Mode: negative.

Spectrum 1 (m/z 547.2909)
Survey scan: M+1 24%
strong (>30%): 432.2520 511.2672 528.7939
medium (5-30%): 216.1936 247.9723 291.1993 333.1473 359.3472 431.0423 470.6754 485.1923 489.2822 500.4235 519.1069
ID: Tentative composition C30H43O9-. Some main peaks are unassigned, so the spectrum may be mixed. Retention time: 92.8 min. Collision energy 35.

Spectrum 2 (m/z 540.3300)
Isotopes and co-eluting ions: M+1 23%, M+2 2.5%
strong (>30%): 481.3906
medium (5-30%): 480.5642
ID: Tentative composition C25H51NO9P-. This scan alone may not settle the call. Some main peaks are unassigned, so the spectrum may be mixed. Retention time: 92.8 min. Collision energy 35.

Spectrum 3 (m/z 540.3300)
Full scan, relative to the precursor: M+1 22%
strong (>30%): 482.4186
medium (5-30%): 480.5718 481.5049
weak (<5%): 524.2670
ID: Tentative composition C25H51NO9P-. This scan alone may not settle the call. Some main peaks are unassigned, so the spectrum may be mixed. Retention time: 92.9 min. Collision energy 35.

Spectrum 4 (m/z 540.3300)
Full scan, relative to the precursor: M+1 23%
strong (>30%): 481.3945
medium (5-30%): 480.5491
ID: Tentative composition C25H51NO9P-. This scan alone may not settle the call. Some main peaks are unassigned, so the spectrum may be mixed. Retention time: 92.9 min. Collision energy 35.

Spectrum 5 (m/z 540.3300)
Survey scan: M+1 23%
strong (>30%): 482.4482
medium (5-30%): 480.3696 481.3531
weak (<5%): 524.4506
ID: Tentative composition C25H51NO9P-. This scan alone may not settle the call. Some main peaks are unassigned, so the spectrum may be mixed. Retention time: 92.9 min. Collision energy 35.

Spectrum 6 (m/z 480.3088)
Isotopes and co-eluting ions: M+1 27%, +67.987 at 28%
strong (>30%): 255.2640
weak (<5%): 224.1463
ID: Tentative composition C23H47NO7P-. Another ion of the same compound would help confirm this. Some main peaks are unassigned, so the spectrum may be mixed. Retention time: 92.9 min. Collision energy 35.

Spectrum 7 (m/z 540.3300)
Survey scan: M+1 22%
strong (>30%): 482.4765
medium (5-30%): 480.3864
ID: Tentative composition C25H51NO9P-. This scan alone may not settle the call. Some main peaks are unassigned, so the spectrum may be mixed. Retention time: 93.0 min. Collision energy 35.

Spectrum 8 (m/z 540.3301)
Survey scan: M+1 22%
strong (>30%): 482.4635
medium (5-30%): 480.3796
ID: Tentative composition C25H51NO9P-. Some main peaks are unassigned, so the spectrum may be mixed. Retention time: 93.0 min. Collision energy 35.

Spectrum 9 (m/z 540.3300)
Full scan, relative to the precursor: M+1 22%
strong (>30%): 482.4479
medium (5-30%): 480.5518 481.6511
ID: Tentative composition C25H51NO9P-. This scan alone may not settle the call. Some main peaks are unassigned, so the spectrum may be mixed. Retention time: 93.1 min. Collision energy 35.

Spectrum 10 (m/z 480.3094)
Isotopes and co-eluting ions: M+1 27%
strong (>30%): 255.2336 [C16H31O2-]
weak (<5%): 224.0474
ID: Tentative composition C23H47NO7P-. Another ion of the same compound would help confirm this. Retention time: 93.1 min. Collision energy 35.

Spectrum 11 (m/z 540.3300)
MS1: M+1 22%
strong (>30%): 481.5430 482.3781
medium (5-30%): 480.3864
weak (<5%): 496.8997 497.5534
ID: Tentative composition C25H51NO9P-. This scan alone may not settle the call. Some main peaks are unassigned, so the spectrum may be mixed. Retention time: 93.1 min. Collision energy 35.

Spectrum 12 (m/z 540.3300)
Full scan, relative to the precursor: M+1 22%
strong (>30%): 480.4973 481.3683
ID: Tentative composition C25H51NO9P-. This scan alone may not settle the call. Some main peaks are unassigned, so the spectrum may be mixed. Retention time: 93.2 min. Collision energy 35.

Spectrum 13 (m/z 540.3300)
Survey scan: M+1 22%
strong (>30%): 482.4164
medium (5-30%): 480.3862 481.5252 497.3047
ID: Tentative composition C25H51NO9P-. This scan alone may not settle the call. Some main peaks are unassigned, so the spectrum may be mixed. Retention time: 93.2 min. Collision energy 35.

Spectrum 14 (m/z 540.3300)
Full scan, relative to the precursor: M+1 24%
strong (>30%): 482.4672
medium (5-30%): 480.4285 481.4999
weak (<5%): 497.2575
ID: Tentative composition C25H51NO9P-. This scan alone may not settle the call. Some main peaks are unassigned, so the spectrum may be mixed. Retention time: 93.2 min. Collision energy 35.

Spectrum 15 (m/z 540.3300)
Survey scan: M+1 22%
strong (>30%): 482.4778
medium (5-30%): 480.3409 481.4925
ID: Tentative composition C25H51NO9P-. Some main peaks are unassigned, so the spectrum may be mixed. Retention time: 93.3 min. Collision energy 35.

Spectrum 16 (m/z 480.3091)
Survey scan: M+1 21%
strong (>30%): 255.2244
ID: Ion C23H47NO7P-, likely [M-H]- of C23H48NO7P; structure open. Likely class: Glycerophospholipids. This scan alone may not settle the call. Retention time: 93.3 min. Collision energy 35.
Candidates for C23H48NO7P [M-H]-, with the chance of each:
- CCCCCCCCCCCCCCCC(=O)OCC(O)COP(=O)(O)OCCN(C)C, p=0.30
- other, p=0.70

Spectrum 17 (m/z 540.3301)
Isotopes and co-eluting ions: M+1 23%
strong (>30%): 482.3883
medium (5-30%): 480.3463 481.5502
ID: Tentative composition C25H51NO9P-. Some main peaks are unassigned, so the spectrum may be mixed. Retention time: 93.3 min. Collision energy 35.

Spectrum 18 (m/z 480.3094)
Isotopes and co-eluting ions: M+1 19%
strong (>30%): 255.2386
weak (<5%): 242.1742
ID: Tentative composition C25H42N3O6-. This scan alone may not settle the call. Some main peaks are unassigned, so the spectrum may be mixed. Retention time: 93.4 min. Collision energy 35.

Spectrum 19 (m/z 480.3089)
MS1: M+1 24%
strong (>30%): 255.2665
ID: Tentative composition C25H42N3O6-. This scan alone may not settle the call. Retention time: 93.4 min. Collision energy 35.

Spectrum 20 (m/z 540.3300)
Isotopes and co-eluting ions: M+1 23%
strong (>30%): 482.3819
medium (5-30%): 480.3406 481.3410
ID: Tentative composition C25H51NO9P-. This scan alone may not settle the call. Some main peaks are unassigned, so the spectrum may be mixed. Retention time: 93.4 min. Collision energy 35.

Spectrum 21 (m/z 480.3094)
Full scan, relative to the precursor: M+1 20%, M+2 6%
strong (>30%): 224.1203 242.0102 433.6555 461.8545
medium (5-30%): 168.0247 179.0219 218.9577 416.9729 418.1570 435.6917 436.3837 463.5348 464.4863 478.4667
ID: Tentative composition C23H47NO7P-. Some main peaks are unassigned, so the spectrum may be mixed. Retention time: 93.4 min. Collision energy 35.

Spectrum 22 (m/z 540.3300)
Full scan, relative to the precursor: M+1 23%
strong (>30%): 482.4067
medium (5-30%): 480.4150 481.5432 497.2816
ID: Tentative composition C25H51NO9P-. This scan alone may not settle the call. Some main peaks are unassigned, so the spectrum may be mixed. Retention time: 93.5 min. Collision energy 35.

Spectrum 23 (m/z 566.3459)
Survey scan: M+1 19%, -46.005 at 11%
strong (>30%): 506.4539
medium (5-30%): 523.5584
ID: Tentative composition C27H53NO9P-. This scan alone may not settle the call. Some main peaks are unassigned, so the spectrum may be mixed. Retention time: 93.5 min. Collision energy 35.

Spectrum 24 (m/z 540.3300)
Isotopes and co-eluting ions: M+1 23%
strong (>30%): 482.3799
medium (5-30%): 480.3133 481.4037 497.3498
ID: Tentative composition C25H51NO9P-. Some main peaks are unassigned, so the spectrum may be mixed. Retention time: 93.5 min. Collision energy 35.

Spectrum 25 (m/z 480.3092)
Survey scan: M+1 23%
strong (>30%): 255.2335 [C16H31O2-]
ID: Tentative composition C25H42N3O6-. This scan alone may not settle the call. Retention time: 93.5 min. Collision energy 35.
Candidates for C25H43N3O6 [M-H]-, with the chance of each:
- P-Ara-C, CCCCCCCCCCCCCCCC(=O)OCC1OC(n2ccc(N)nc2=O)C(O)C1O, p=0.28
- other, p=0.72

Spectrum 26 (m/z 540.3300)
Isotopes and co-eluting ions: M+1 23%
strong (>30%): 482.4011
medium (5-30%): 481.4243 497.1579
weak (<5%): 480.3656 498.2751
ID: Tentative composition C25H51NO9P-. This scan alone may not settle the call. Some main peaks are unassigned, so the spectrum may be mixed. Retention time: 93.5 min. Collision energy 35.

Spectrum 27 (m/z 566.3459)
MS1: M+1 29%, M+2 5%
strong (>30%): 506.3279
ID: Tentative composition C27H53NO9P-. This scan alone may not settle the call. Retention time: 93.6 min. Collision energy 35.

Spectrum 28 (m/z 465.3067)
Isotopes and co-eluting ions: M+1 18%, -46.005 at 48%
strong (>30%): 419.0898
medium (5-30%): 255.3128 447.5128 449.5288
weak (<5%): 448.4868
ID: Tentative composition C23H45O9-. Another ion of the same compound would help confirm this. Some main peaks are unassigned, so the spectrum may be mixed. Retention time: 93.6 min. Collision energy 35.

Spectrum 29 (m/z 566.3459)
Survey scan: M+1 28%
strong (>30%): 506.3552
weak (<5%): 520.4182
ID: Tentative composition C27H53NO9P-. This scan alone may not settle the call. Some main peaks are unassigned, so the spectrum may be mixed. Retention time: 93.6 min. Collision energy 35.

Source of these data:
Listed for the study as a whole: Petroselinum crispum, blank sample
Mass spectrometer: LTQ-FT (Thermo Fisher Scientific)
Sample: treatment: cultivation shelf grown; cultivar: Paramount; organism: Petroselinum crispum; tissue: shoot
Study: LC-MS analysis of parsley
